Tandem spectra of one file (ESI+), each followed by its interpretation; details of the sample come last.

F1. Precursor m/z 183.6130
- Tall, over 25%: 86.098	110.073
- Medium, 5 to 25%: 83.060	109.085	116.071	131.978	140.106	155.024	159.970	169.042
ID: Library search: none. No confident formula. Eluted at 32 s.

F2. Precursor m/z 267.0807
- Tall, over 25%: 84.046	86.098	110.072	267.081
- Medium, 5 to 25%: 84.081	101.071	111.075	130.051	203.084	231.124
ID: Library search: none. No confident formula. Fragments with one fitting formula: 101.071 C4H9N2O+, 86.098 C5H12N+, 84.081 C5H10N+. Often a marker: 86.098 (leucine or isoleucine immonium), 84.081 (lysine or pipecolate immonium); isomers are possible. Eluted at 33 s.

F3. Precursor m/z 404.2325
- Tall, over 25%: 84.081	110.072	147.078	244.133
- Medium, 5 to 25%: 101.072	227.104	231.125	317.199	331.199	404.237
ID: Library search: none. No confident formula. Fragments with one fitting formula: 101.072 C4H9N2O+, 84.081 C5H10N+. Often a marker: 84.081 (lysine or pipecolate immonium); isomers are possible. Eluted at 34 s.

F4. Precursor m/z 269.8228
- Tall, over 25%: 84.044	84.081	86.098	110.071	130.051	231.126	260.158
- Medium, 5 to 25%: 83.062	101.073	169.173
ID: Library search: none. No confident formula. Eluted at 35 s.

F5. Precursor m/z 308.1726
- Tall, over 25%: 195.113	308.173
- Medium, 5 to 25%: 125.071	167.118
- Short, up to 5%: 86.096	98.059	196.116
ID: Ion C14H22N5O3+, likely [M+H]+ of C14H21N5O3; structure open. Confidence 0.82. Eluted at 35 s.
Assigned peaks: 308.173 = C14H22N5O3+ (precursor); 195.113 = C10H15N2O2+ (loss of C4H7N3O); 167.118 = C9H15N2O+ (loss of C5H7N3O2); 125.071 = C6H9N2O+ (loss of C8H13N3O2); 98.059 = C5H8NO+; 86.096 = C5H12N+

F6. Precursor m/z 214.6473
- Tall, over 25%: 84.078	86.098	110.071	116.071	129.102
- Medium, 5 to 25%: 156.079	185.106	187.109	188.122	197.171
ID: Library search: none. No confident formula. Eluted at 37 s.

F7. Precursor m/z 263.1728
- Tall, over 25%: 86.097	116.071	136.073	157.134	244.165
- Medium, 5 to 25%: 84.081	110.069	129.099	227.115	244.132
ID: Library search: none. No confident formula. Fragments with one fitting formula: 157.134 C8H17N2O+, 116.071 C5H10NO2+, 86.097 C5H12N+, 84.081 C5H10N+. Often a marker: 86.097 (leucine or isoleucine immonium), 84.081 (lysine or pipecolate immonium); isomers are possible. Eluted at 38 s.

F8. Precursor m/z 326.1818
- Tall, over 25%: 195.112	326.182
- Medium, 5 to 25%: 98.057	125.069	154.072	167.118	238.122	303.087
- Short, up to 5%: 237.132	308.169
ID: Best ion formula, uncertain: C14H24N5O4+. Confidence 0.69. Eluted at 39 s.
Assigned peaks: 326.182 = C14H24N5O4+ (precursor); 308.169 = C14H22N5O3+ (loss of H2O); 237.132 = C11H17N4O2+ (loss of C3H7NO2); 195.112 = C10H15N2O2+ (loss of C4H9N3O2); 167.118 = C9H15N2O+ (loss of C5H9N3O3); 154.072 = C5H8N5O+ (loss of C9H16O3)

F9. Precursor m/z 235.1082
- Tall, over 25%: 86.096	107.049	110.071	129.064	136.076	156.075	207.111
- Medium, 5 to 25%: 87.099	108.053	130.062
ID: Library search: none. Formula candidates: C12H15N2O3+, score 0.80. The first would be C12H14N2O3 as [M+H]+. Assuming C12H15N2O3+: fragment formulas: 207.111 C11H15N2O2+, 136.076 C8H10NO+, 129.064 C5H9N2O2+, 107.049 C7H7O+. Eluted at 40 s.

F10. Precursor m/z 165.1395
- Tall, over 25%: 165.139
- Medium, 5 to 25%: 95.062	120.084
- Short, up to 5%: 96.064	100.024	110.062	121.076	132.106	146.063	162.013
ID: Composition C10H17N2+; not identified further. A better scan would help confirm this. Eluted at 43 s.

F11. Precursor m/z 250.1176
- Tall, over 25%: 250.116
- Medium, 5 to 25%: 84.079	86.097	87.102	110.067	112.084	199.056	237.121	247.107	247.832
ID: Composition C10H17N3NaO3+; not identified further. This ion alone may not settle the call. Eluted at 44 s.

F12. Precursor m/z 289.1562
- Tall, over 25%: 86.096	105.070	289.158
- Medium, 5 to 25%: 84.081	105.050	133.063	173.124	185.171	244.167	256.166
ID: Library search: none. No confident formula. Fragments with one fitting formula: 105.070 C8H9+, 86.096 C5H12N+, 84.081 C5H10N+. Often a marker: 86.096 (leucine or isoleucine immonium), 84.081 (lysine or pipecolate immonium); isomers are possible. Eluted at 45 s.

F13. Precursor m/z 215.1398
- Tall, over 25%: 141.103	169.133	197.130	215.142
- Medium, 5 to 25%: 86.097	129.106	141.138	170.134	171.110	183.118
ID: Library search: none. Formula candidates: C10H19N2O3+, score 0.92. The first would be C10H18N2O3 as [M+H]+. Assuming C10H19N2O3+: fragments: 197.130 C10H17N2O2+, 169.133 C9H17N2O+, 141.138 C8H17N2+, 141.103 C7H13N2O+, 86.097 C5H12N+. Neutral losses: H2O to 197.130, CH2O2 to 169.133, C2H2O3 to 141.138, C5H7NO3 to 86.097. Eluted at 46 s.

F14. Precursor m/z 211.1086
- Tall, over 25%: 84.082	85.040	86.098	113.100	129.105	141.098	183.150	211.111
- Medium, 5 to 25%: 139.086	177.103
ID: Composition C10H15N2O3+; not identified further. A better scan would help confirm this. Eluted at 46 s.

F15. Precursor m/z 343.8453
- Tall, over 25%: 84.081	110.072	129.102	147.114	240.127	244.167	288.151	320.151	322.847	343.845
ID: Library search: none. No confident formula. Fragments with one fitting formula: 84.081 C5H10N+. Often a marker: 84.081 (lysine or pipecolate immonium); isomers are possible. Eluted at 48 s.

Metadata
Source given for the study: Escherichia coli
Instrument: maXis 4G
Extract: solid-phase extraction, methanol eluate
Medium: tryptic soy broth
Material: culture supernatant
Study: AMG Bloom Attack
